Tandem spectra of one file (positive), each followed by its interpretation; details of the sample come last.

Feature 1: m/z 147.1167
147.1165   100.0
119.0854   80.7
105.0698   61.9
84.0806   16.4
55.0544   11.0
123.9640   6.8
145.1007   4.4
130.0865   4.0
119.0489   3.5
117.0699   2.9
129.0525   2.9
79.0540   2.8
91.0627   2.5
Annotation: Losses from the precursor: C2H4 to 119.0854, C3H6 to 105.0698. Fragments with one fitting formula: 145.1007 C11H13+, 119.0854 C9H11+, 105.0698 C8H9+, 55.0544 C4H7+. It comes off at 4.0 min.

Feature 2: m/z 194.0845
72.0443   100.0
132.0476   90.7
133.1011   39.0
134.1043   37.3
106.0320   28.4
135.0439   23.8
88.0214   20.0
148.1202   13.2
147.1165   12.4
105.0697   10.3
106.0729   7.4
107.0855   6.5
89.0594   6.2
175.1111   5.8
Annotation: Likely formula C7H15NO3S ([M+H]+, ion C7H16NO3S+). This scan alone may not settle the call. It comes off at 4.0 min.
Peak assignments: m/z 72.0443 C3H6NO+; m/z 88.0214 C3H6NS+; m/z 89.0594 C4H9O2+; m/z 106.0320 C3H8NOS+ loss of C4H8O2; m/z 132.0476 C5H10NOS+ loss of C2H6O2
Chance of each structure for C7H15NO3S [M+H]+: CN(C)C(=S)OCCOCCO (in silico) (0.08); CC(OCCO)SC(=O)N(C)C (in silico) (0.03); something else (0.89)

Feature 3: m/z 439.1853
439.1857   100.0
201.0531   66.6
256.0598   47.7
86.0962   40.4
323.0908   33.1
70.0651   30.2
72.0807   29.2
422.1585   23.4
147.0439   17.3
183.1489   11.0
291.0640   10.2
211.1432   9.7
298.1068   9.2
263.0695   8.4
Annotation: Likely formula C24H26N2O6 ([M+H]+, ion C24H27N2O6+). It comes off at 4.0 min.
Peak assignments: m/z 70.0651 C4H8N+; m/z 72.0807 C4H10N+; m/z 86.0962 C5H12N+; m/z 147.0439 C9H7O2+; m/z 183.1489 C10H19N2O+; m/z 211.1432 C11H19N2O2+; m/z 256.0598 C14H10NO4+; m/z 263.0695 C17H11O3+; m/z 291.0640 C18H11O4+; m/z 298.1068 C17H16NO4+; m/z 323.0908 C19H15O5+; m/z 422.1585 C24H24NO6+ loss of NH3; m/z 439.1857 precursor

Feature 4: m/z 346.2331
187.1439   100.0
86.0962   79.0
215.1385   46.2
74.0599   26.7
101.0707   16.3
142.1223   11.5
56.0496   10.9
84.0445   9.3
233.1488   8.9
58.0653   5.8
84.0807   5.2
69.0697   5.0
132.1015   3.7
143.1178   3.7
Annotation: Tentatively Thr-Leu-Ile, CCC(C)C(NC(=O)C(CC(C)C)NC(=O)C(N)C(C)O)C(=O)O or a related isomer (C16H31N3O5, [M+H]+). Likely class: Polypeptides. It comes off at 4.1 min.
Peak assignments: m/z 56.0496 C3H6N+; m/z 58.0653 C3H8N+; m/z 69.0697 C5H9+; m/z 74.0599 C3H8NO+; m/z 84.0445 C4H6NO+; m/z 84.0807 C5H10N+; m/z 86.0962 C5H12N+; m/z 101.0707 C4H9N2O+; m/z 142.1223 C8H16NO+; m/z 187.1439 C9H19N2O2+; m/z 215.1385 C10H19N2O3+; m/z 233.1488 C10H21N2O4+
Chance of each structure for C16H31N3O5 [M+H]+: Thr-Ile-Ile, CCC(C)C(NC(=O)C(NC(=O)C(N)C(C)O)C(C)CC)C(=O)O (0.13); Thr-Ile-Leu, CCC(C)C(NC(=O)C(N)C(C)O)C(=O)NC(CC(C)C)C(=O)O (0.07); Thr-Leu-Ile, CCC(C)C(NC(=O)C(CC(C)C)NC(=O)C(N)C(C)O)C(=O)O (0.05); something else (0.75)

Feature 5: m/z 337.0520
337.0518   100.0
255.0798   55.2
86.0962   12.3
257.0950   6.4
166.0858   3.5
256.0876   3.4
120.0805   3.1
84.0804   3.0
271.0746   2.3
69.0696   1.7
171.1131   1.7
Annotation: Losses from the precursor: SO3 to 257.0950. Fragments with one fitting formula: 120.0805 C8H10N+, 86.0962 C5H12N+, 84.0804 C5H10N+. Often a marker: 86.0962 (leucine or isoleucine immonium); isomers are possible. Tentative formulas, best first: C11H17N2O6S2+ (score 0.09, explains 90%). It comes off at 4.1 min.

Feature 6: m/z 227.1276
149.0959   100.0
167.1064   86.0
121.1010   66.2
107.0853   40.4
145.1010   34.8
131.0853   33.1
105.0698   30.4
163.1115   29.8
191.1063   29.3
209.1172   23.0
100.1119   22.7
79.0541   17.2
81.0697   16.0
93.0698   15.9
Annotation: Likely formula C12H18O4 ([M+H]+, ion C12H19O4+). It comes off at 4.1 min.
Peak assignments: m/z 79.0541 C6H7+; m/z 81.0697 C6H9+; m/z 93.0698 C7H9+; m/z 105.0698 C8H9+; m/z 107.0853 C8H11+; m/z 121.1010 C9H13+; m/z 131.0853 C10H11+ loss of C2H8O4; m/z 145.1010 C11H13+ loss of CH6O4; m/z 149.0959 C10H13O+ loss of C2H6O3; m/z 163.1115 C11H15O+ loss of CH2O2 + H2O; m/z 167.1064 C10H15O2+ loss of C2H4O2; m/z 191.1063 C12H15O2+ loss of 2 H2O; m/z 209.1172 C12H17O3+ loss of H2O

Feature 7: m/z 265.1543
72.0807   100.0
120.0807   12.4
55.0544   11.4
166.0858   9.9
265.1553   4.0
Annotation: Likely Valylphenylalanine, CC(C)C(N)C(=O)NC(Cc1ccccc1)C(=O)O or a close isomer (C14H20N2O3, [M+H]+). Likely class: Carboxylic acids and derivatives. It comes off at 4.1 min.
Peak assignments: m/z 55.0544 C4H7+; m/z 72.0807 C4H10N+; m/z 120.0807 C8H10N+; m/z 166.0858 C9H12NO2+ loss of C5H9NO; m/z 265.1553 precursor
Chance of each structure for C14H20N2O3 [M+H]+: Valylphenylalanine, CC(C)C(N)C(=O)NC(Cc1ccccc1)C(=O)O (0.77); something else (0.23)

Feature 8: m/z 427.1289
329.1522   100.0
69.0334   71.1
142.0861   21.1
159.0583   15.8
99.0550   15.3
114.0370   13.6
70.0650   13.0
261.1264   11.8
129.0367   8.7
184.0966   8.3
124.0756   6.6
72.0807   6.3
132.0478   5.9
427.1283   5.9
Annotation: Tentatively CC=CC(=O)SCCNC(=O)CCNC(=O)C(O)C(C)(C)COP(=O)(O)O or a related isomer (C15H27N2O8PS, [M+H]+). It comes off at 4.1 min.
Peak assignments: m/z 69.0334 C4H5O+; m/z 70.0650 C4H8N+; m/z 72.0807 C4H10N+; m/z 99.0550 C4H7N2O+; m/z 114.0370 C5H8NS+; m/z 124.0756 C7H10NO+; m/z 129.0367 C6H9OS+; m/z 132.0478 C5H10NOS+; m/z 142.0861 C7H12NO2+; m/z 159.0583 C6H11N2OS+; m/z 184.0966 C9H14NO3+; m/z 261.1264 C11H21N2O3S+; m/z 329.1522 C15H25N2O4S+ loss of H3PO4; m/z 427.1283 precursor
Chance of each structure for C15H27N2O8PS [M+H]+: CC=CC(=O)SCCNC(=O)CCNC(=O)C(O)C(C)(C)COP(=O)(O)O (0.36); C=C(C)C(=O)SCCNC(=O)CCNC(=O)C(O)C(C)(C)COP(=O)(O)O (in silico) (0.04); CC(C)(COP(=O)(O)O)C(O)C(=O)NCCC(=O)NCCSC(=O)C1CC1 (in silico) (0.03); something else (0.57)

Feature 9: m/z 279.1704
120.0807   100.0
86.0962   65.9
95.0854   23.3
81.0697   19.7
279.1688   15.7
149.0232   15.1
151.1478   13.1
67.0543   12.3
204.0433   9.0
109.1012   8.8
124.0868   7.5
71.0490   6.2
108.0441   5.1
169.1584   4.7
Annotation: Tentatively H-Ile-Phe, CCC(C)C(N)C(=O)NC(Cc1ccccc1)C(=O)O or a related isomer (C15H22N2O3, [M+H]+). Likely class: Carboxylic acids and derivatives. It comes off at 4.1 min.
Peak assignments: m/z 67.0543 C5H7+; m/z 71.0490 C4H7O+; m/z 81.0697 C6H9+; m/z 86.0962 C5H12N+; m/z 95.0854 C7H11+; m/z 108.0441 C6H6NO+; m/z 109.1012 C8H13+; m/z 120.0807 C8H10N+; m/z 149.0232 C8H5O3+; m/z 151.1478 C11H19+; m/z 169.1584 C11H21O+; m/z 279.1688 precursor
Chance of each structure for C15H22N2O3 [M+H]+: H-Leu-Phe-OH, CC(C)CC(N)C(=O)NC(Cc1ccccc1)C(=O)O (0.12); H-Phe-Leu-OH, CC(C)CC(NC(=O)C(N)Cc1ccccc1)C(=O)O (0.06); H-Ile-Phe, CCC(C)C(N)C(=O)NC(Cc1ccccc1)C(=O)O (0.05); Phenylalanylisoleucine, CCC(C)C(NC(=O)C(N)Cc1ccccc1)C(=O)O (0.03); something else (0.74)

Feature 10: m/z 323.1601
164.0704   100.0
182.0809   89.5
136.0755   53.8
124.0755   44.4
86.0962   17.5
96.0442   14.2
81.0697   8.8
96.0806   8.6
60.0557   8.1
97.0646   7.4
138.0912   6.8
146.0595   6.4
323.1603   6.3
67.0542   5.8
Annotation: Fragments with one fitting formula: 138.0912 C8H12NO+, 136.0755 C8H10NO+, 124.0755 C7H10NO+, 97.0646 C6H9O+, 96.0806 C6H10N+, 96.0442 C5H6NO+, 86.0962 C5H12N+, 81.0697 C6H9+, 67.0542 C5H7+. Often a marker: 136.0755 (tyrosine immonium), 86.0962 (leucine or isoleucine immonium); isomers are possible. Tentative formulas, best first: C16H23N2O5+ (score 0.42, explains 96%). It comes off at 4.1 min.

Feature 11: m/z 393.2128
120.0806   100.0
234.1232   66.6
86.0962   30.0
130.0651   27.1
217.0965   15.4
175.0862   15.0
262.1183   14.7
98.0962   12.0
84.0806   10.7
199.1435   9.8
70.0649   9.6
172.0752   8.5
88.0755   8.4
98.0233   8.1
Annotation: Tentatively Asn-Phe-Leu, CC(C)CC(NC(=O)C(Cc1ccccc1)NC(=O)C(N)CC(N)=O)C(=O)O or a related isomer (C19H28N4O5, [M+H]+). Likely class: Polypeptides. It comes off at 4.2 min.
Peak assignments: m/z 70.0649 C4H8N+; m/z 84.0806 C5H10N+; m/z 86.0962 C5H12N+; m/z 88.0755 C4H10NO+; m/z 98.0233 C4H4NO2+; m/z 98.0962 C6H12N+; m/z 120.0806 C8H10N+; m/z 130.0651 C9H8N+; m/z 172.0752 C11H10NO+; m/z 175.0862 C10H11N2O+; m/z 199.1435 C10H19N2O2+; m/z 217.0965 C12H13N2O2+; m/z 234.1232 C12H16N3O2+; m/z 262.1183 C13H16N3O3+
Chance of each structure for C19H28N4O5 [M+H]+: Asn-Phe-Leu, CC(C)CC(NC(=O)C(Cc1ccccc1)NC(=O)C(N)CC(N)=O)C(=O)O (0.32); Asn-Phe-Ile, CCC(C)C(NC(=O)C(Cc1ccccc1)NC(=O)C(N)CC(N)=O)C(=O)O (0.09); something else (0.59)

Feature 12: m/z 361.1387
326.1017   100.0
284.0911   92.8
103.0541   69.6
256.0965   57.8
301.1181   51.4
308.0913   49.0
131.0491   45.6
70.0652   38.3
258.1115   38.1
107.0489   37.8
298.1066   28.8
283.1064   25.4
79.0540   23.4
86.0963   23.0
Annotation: Likely formula C18H20N2O6 ([M+H]+, ion C18H21N2O6+). This scan alone may not settle the call. It comes off at 4.2 min.
Peak assignments: m/z 70.0652 C4H8N+; m/z 79.0540 C6H7+; m/z 86.0963 C5H12N+; m/z 103.0541 C8H7+; m/z 107.0489 C7H7O+; m/z 131.0491 C9H7O+; m/z 256.0965 C15H14NO3+; m/z 258.1115 C15H16NO3+; m/z 283.1064 C16H15N2O3+ loss of C2H6O3; m/z 284.0911 C16H14NO4+ loss of C2H7NO2; m/z 298.1066 C17H16NO4+ loss of CH5NO2; m/z 301.1181 C16H17N2O4+ loss of C2H4O2; m/z 308.0913 C18H14NO4+ loss of 2 H2O + NH3; m/z 326.1017 C18H16NO5+ loss of H2O + NH3
Chance of each structure for C18H20N2O6 [M+H]+: CC1=C(CCC(=O)O)C(=Cc2[nH]c(C=O)c(C)c2CCC(=O)O)NC1=O (in silico) (0.07); Cc1c(-c2[nH]c(C=O)c(CCC(=O)O)c2C)[nH]c(C=O)c1CCC(=O)O (in silico) (0.03); Cc1c(C=O)[nH]c(-c2[nH]c(C=O)c(C)c2CCC(=O)O)c1CCC(=O)O (in silico) (0.03); something else (0.87)

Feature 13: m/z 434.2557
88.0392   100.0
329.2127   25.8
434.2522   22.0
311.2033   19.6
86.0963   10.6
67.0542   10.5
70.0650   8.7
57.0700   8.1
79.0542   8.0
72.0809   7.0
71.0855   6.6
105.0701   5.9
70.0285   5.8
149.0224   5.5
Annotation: Tentative formulas, best first: C21H40NO6S+ (score 0.69, explains 93%). If right, neutral C21H39NO6S, [M+H]+. Assuming C21H40NO6S+: peaks explained: 329.2127 C18H33O3S+, 311.2033 C18H31O2S+, 149.0224 C8H5O3+, 105.0701 C8H9+, 88.0392 C3H6NO2+, 86.0963 C5H12N+, 79.0542 C6H7+, 72.0809 C4H10N+, 71.0855 C5H11+, 70.0650 C4H8N+, 70.0285 C3H4NO+, 67.0542 C5H7+, 57.0700 C4H9+. It comes off at 4.2 min.

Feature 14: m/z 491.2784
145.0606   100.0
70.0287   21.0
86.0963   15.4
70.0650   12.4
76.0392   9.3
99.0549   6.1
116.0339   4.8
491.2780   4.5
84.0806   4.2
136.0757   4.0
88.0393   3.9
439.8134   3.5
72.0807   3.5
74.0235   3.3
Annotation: Fragments with one fitting formula: 145.0606 C5H9N2O3+, 99.0549 C4H7N2O+, 86.0963 C5H12N+, 76.0392 C2H6NO2+, 70.0650 C4H8N+, 70.0287 C3H4NO+. Often a marker: 86.0963 (leucine or isoleucine immonium); isomers are possible. It comes off at 4.2 min.

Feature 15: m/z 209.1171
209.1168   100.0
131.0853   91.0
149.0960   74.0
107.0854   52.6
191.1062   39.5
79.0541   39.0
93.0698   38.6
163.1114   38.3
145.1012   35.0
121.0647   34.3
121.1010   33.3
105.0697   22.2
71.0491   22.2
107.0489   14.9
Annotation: Tentatively 12-hydroxyjasmonic acid, O=C(O)CC1CCC(=O)C1CC=CCCO or a related isomer (C12H18O4, [M+H-H2O]+). It comes off at 4.2 min.
Peak assignments: m/z 71.0491 C4H7O+; m/z 79.0541 C6H7+; m/z 93.0698 C7H9+; m/z 105.0697 C8H9+; m/z 107.0489 C7H7O+; m/z 107.0854 C8H11+; m/z 121.0647 C8H9O+ loss of C4H8O2; m/z 121.1010 C9H13+ loss of C3H4O3; m/z 131.0853 C10H11+ loss of C2H6O3; m/z 145.1012 C11H13+ loss of CH2O2 + H2O; m/z 149.0960 C10H13O+ loss of C2H4O2; m/z 163.1114 C11H15O+ loss of CH2O2; m/z 191.1062 C12H15O2+ loss of H2O; m/z 209.1168 precursor
Chance of each structure for C12H18O4 [M+H-H2O]+: 12-hydroxyjasmonic acid, O=C(O)CC1CCC(=O)C1CC=CCCO (0.23); 4'-hydroxyjasmonic acid, CC(O)C=CCC1C(=O)CCC1CC(=O)O (0.06); something else (0.71)

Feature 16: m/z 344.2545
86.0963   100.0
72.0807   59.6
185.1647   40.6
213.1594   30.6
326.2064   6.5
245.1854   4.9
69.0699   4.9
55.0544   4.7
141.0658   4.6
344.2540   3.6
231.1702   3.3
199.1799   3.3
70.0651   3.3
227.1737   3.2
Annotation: Tentatively Val-Leu-Ile, CCC(C)C(NC(=O)C(CC(C)C)NC(=O)C(N)C(C)C)C(=O)O or a related isomer (C17H33N3O4, [M+H]+). Likely class: Polypeptides. It comes off at 4.2 min.
Peak assignments: m/z 55.0544 C4H7+; m/z 69.0699 C5H9+; m/z 72.0807 C4H10N+; m/z 86.0963 C5H12N+; m/z 141.0658 C6H9N2O2+; m/z 185.1647 C10H21N2O+; m/z 213.1594 C11H21N2O2+; m/z 245.1854 C12H25N2O3+ loss of C5H9NO; m/z 344.2540 precursor
Chance of each structure for C17H33N3O4 [M+H]+: Val-Ile-Ile, CCC(C)C(NC(=O)C(NC(=O)C(N)C(C)C)C(C)CC)C(=O)O (0.06); Val-Ile-Leu, CCC(C)C(NC(=O)C(N)C(C)C)C(=O)NC(CC(C)C)C(=O)O (0.04); Val-Leu-Ile, CCC(C)C(NC(=O)C(CC(C)C)NC(=O)C(N)C(C)C)C(=O)O (0.03); something else (0.87)

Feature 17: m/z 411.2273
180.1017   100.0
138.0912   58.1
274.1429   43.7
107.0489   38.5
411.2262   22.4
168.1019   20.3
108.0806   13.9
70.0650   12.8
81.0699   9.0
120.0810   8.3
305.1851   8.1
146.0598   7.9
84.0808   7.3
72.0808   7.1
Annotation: Likely formula C24H30N2O4 ([M+H]+, ion C24H31N2O4+). It comes off at 4.2 min.
Peak assignments: m/z 70.0650 C4H8N+; m/z 72.0808 C4H10N+; m/z 81.0699 C6H9+; m/z 84.0808 C5H10N+; m/z 107.0489 C7H7O+; m/z 108.0806 C7H10N+; m/z 120.0810 C8H10N+; m/z 138.0912 C8H12NO+; m/z 146.0598 C9H8NO+; m/z 168.1019 C9H14NO2+; m/z 180.1017 C10H14NO2+; m/z 274.1429 C16H20NO3+; m/z 305.1851 C17H25N2O3+; m/z 411.2262 precursor
Chance of each structure for C24H30N2O4 [M+H]+: 1-N,4-N-bis(2-phenoxyethyl)cyclohexane-1,4-dicarboxamide, O=C(NCCOc1ccccc1)C1CCC(C(=O)NCCOc2ccccc2)CC1 (0.35); something else (0.65)

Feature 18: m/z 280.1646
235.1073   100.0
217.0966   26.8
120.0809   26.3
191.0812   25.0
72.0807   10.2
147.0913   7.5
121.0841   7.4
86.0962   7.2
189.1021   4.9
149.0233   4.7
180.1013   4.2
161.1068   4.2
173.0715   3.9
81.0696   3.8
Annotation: Tentative composition C14H22N3O3+. It comes off at 4.3 min.
Peak assignments: m/z 72.0807 C4H10N+; m/z 86.0962 C5H12N+; m/z 120.0809 C8H10N+; m/z 147.0913 C9H11N2+; m/z 149.0233 C8H5O3+; m/z 161.1068 C10H13N2+; m/z 180.1013 C10H14NO2+; m/z 189.1021 C11H13N2O+ loss of C3H9NO2; m/z 191.0812 C10H11N2O2+ loss of C4H11NO; m/z 217.0966 C12H13N2O2+ loss of C2H9NO; m/z 235.1073 C12H15N2O3+ loss of C2H7N

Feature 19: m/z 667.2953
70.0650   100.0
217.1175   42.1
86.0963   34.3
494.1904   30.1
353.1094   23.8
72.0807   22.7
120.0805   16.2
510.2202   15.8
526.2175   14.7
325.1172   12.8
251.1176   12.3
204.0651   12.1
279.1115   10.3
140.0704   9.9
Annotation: Likely formula C34H42N4O10 ([M+H]+, ion C34H43N4O10+). This scan alone may not settle the call. It comes off at 4.3 min.
Peak assignments: m/z 70.0650 C4H8N+; m/z 72.0807 C4H10N+; m/z 86.0963 C5H12N+; m/z 120.0805 C8H10N+; m/z 140.0704 C7H10NO2+; m/z 204.0651 C11H10NO3+; m/z 217.1175 C9H17N2O4+; m/z 251.1176 C16H15N2O+; m/z 279.1115 C17H15N2O2+; m/z 325.1172 C18H17N2O4+; m/z 353.1094 C14H17N4O7+; m/z 494.1904 C26H28N3O7+; m/z 510.2202 C24H34N2O10+•; m/z 526.2175 C27H32N3O8+

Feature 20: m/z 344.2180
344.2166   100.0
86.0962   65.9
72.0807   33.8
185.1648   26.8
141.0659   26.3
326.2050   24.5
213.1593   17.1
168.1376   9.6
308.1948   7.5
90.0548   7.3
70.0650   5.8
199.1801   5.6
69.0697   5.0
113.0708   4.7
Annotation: Likely formula C16H29N3O5 ([M+H]+, ion C16H30N3O5+). It comes off at 4.3 min.
Peak assignments: m/z 69.0697 C5H9+; m/z 70.0650 C4H8N+; m/z 72.0807 C4H10N+; m/z 86.0962 C5H12N+; m/z 90.0548 C3H8NO2+; m/z 113.0708 C5H9N2O+; m/z 141.0659 C6H9N2O2+; m/z 168.1376 C10H18NO+; m/z 185.1648 C10H21N2O+; m/z 199.1801 C11H23N2O+; m/z 213.1593 C11H21N2O2+; m/z 344.2166 precursor

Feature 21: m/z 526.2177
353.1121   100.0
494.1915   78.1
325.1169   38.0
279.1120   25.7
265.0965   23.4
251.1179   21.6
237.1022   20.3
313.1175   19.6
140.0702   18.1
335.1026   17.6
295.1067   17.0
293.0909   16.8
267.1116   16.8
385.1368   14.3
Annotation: Losses from the precursor: CH4O to 494.1915. Fragments with one fitting formula: 140.0702 C7H10NO2+. Tentative formulas, best first: C27H32N3O8+ (score 0.21, explains 96%). It comes off at 4.3 min.

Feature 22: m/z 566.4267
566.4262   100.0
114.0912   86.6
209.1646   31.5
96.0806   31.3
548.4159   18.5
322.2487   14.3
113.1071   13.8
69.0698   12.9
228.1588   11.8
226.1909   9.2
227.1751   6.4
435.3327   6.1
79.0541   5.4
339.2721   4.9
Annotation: [M+H]+ of C30H55N5O5; best candidate, uncertain: O=C1CCCCCNC(=O)CCCCCNC(=O)CCCCCNC(=O)CCCCCNC(=O)CCCCCN1. It comes off at 4.3 min.
Peak assignments: m/z 69.0698 C5H9+; m/z 79.0541 C6H7+; m/z 96.0806 C6H10N+; m/z 113.1071 C6H13N2+; m/z 114.0912 C6H12NO+; m/z 209.1646 C12H21N2O+; m/z 226.1909 C12H24N3O+; m/z 227.1751 C12H23N2O2+; m/z 228.1588 C12H22NO3+; m/z 322.2487 C18H32N3O2+; m/z 435.3327 C24H43N4O3+; m/z 548.4159 C30H54N5O4+ loss of H2O; m/z 566.4262 precursor
Chance of each structure for C30H55N5O5 [M+H]+: O=C1CCCCCNC(=O)CCCCCNC(=O)CCCCCNC(=O)CCCCCNC(=O)CCCCCN1 (0.57); something else (0.43)

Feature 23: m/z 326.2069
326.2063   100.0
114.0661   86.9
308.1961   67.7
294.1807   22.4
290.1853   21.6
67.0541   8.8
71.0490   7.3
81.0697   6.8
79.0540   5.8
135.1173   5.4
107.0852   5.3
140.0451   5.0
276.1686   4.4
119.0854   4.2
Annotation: Tentative composition C16H28N3O4+. This scan alone may not settle the call. It comes off at 4.3 min.
Peak assignments: m/z 67.0541 C5H7+; m/z 71.0490 C4H7O+; m/z 79.0540 C6H7+; m/z 81.0697 C6H9+; m/z 107.0852 C8H11+; m/z 114.0661 C4H8N3O+; m/z 119.0854 C9H11+; m/z 135.1173 C10H15+; m/z 140.0451 C5H6N3O2+; m/z 290.1853 C16H24N3O2+ loss of 2 H2O; m/z 294.1807 C15H24N3O3+ loss of CH4O; m/z 308.1961 C16H26N3O3+ loss of H2O; m/z 326.2063 precursor

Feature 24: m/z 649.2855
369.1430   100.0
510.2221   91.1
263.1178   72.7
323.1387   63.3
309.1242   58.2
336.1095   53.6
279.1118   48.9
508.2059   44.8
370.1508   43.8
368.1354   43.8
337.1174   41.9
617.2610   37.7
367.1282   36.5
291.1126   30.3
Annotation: Tentative composition C34H41N4O9+. Another ion of the same compound would help confirm this. It comes off at 4.3 min.
Peak assignments: m/z 263.1178 C17H15N2O+; m/z 279.1118 C17H15N2O2+; m/z 291.1126 C18H15N2O2+; m/z 309.1242 C18H17N2O3+; m/z 323.1387 C19H19N2O3+; m/z 336.1095 C19H16N2O4+•; m/z 337.1174 C19H17N2O4+; m/z 367.1282 C20H19N2O5+; m/z 368.1354 C20H20N2O5+•; m/z 369.1430 C20H21N2O5+; m/z 370.1508 C20H22N2O5+•; m/z 508.2059 C27H30N3O7+; m/z 510.2221 C27H32N3O7+; m/z 617.2610 C33H37N4O8+ loss of CH4O

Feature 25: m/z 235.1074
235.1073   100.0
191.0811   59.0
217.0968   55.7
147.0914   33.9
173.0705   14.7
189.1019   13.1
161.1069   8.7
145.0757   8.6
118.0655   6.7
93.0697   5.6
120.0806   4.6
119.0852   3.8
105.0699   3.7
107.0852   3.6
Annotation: [M+H]+ of C12H14N2O3; best candidate, uncertain: 4-(2-hydroxyethyl)-6,7-dimethyl-1H-quinoxaline-2,3-dione, Cc1cc2[nH]c(=O)c(=O)n(CCO)c2cc1C. It comes off at 4.4 min.
Peak assignments: m/z 93.0697 C7H9+; m/z 105.0699 C8H9+; m/z 107.0852 C8H11+; m/z 118.0655 C8H8N+; m/z 119.0852 C9H11+; m/z 120.0806 C8H10N+; m/z 145.0757 C9H9N2+ loss of C3H6O3; m/z 147.0914 C9H11N2+ loss of C3H4O3; m/z 161.1069 C10H13N2+ loss of C2H2O3; m/z 173.0705 C10H9N2O+ loss of C2H6O2; m/z 189.1019 C11H13N2O+ loss of CH2O2; m/z 191.0811 C10H11N2O2+ loss of C2H4O; m/z 217.0968 C12H13N2O2+ loss of H2O; m/z 235.1073 precursor
Chance of each structure for C12H14N2O3 [M+H]+: 4-(2-hydroxyethyl)-6,7-dimethyl-1H-quinoxaline-2,3-dione, Cc1cc2[nH]c(=O)c(=O)n(CCO)c2cc1C (0.58); something else (0.42)

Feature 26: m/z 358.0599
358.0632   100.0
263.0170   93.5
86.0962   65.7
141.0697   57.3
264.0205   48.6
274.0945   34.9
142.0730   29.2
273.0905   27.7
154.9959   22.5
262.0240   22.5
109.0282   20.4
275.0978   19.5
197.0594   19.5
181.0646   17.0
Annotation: Likely metal adduct ion. It comes off at 4.4 min.

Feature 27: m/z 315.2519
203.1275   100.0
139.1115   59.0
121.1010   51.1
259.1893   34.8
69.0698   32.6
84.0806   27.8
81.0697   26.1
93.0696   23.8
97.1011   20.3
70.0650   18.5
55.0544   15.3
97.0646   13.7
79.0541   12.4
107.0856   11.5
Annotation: Losses from the precursor: C4H8 to 259.1893. Fragments with one fitting formula: 139.1115 C9H15O+, 107.0856 C8H11+, 97.1011 C7H13+, 97.0646 C6H9O+, 93.0696 C7H9+, 84.0806 C5H10N+, 81.0697 C6H9+, 79.0541 C6H7+, 70.0650 C4H8N+, 69.0698 C5H9+, 55.0544 C4H7+. Often a marker: 84.0806 (lysine or pipecolate immonium), 70.0650 (proline immonium); isomers are possible. It comes off at 4.4 min.

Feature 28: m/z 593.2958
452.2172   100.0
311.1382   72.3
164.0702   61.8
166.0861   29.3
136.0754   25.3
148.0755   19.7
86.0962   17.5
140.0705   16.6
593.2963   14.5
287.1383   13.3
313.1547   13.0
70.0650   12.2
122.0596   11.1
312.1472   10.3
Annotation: Likely formula C32H40N4O7 ([M+H]+, ion C32H41N4O7+). Likely class: Tetrapyrroles and derivatives. It comes off at 4.4 min.
Peak assignments: m/z 70.0650 C4H8N+; m/z 86.0962 C5H12N+; m/z 122.0596 C7H8NO+; m/z 136.0754 C8H10NO+; m/z 140.0705 C7H10NO2+; m/z 148.0755 C9H10NO+; m/z 164.0702 C9H10NO2+; m/z 166.0861 C9H12NO2+; m/z 287.1383 C16H19N2O3+; m/z 311.1382 C18H19N2O3+; m/z 312.1472 C18H20N2O3+•; m/z 313.1547 C18H21N2O3+; m/z 452.2172 C25H30N3O5+; m/z 593.2963 precursor

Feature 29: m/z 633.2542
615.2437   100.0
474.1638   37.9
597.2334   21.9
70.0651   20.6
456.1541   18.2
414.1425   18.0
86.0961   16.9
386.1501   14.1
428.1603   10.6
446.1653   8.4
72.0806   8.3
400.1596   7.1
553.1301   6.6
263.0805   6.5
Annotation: Likely formula C33H36N4O9 ([M+H]+, ion C33H37N4O9+). It comes off at 4.4 min.
Peak assignments: m/z 70.0651 C4H8N+; m/z 72.0806 C4H10N+; m/z 86.0961 C5H12N+; m/z 263.0805 C16H11N2O2+; m/z 386.1501 C23H20N3O3+; m/z 400.1596 C18H26NO9+; m/z 414.1425 C24H20N3O4+; m/z 428.1603 C25H22N3O4+; m/z 456.1541 C26H22N3O5+; m/z 474.1638 C26H24N3O6+; m/z 597.2334 C33H33N4O7+ loss of 2 H2O; m/z 615.2437 C33H35N4O8+ loss of H2O

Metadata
Sample origin: Mus musculus
MS platform: Q Exactive
Extract: 70% methanol
Material: feces
Genotype: heterozygous Baat knockout
Title: BAAT knockout mouse metabolome
